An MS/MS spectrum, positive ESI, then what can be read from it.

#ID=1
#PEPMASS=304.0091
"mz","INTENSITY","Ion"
"304.009","100","C10H17Cl3NOS+ (precursor)"
"142.922","67",""
"86.060","46","C4H8NO+"
"128.107","16","C7H14NO+ (loss of C3H3Cl3S)"
"140.933","9","C3H3Cl2S+ (loss of C7H14ClNO)"
"261.962","8","C7H11Cl3NOS+ (loss of C3H6)"
"82.945","7","CHCl2+"
END
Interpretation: Likely formula C10H16Cl3NOS ([M+H]+, ion C10H17Cl3NOS+). Confidence 1.00.
Ranked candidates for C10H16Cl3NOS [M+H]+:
  32% Triallate, CC(C)N(C(=O)SCC(Cl)=C(Cl)Cl)C(C)C
  68% none of these
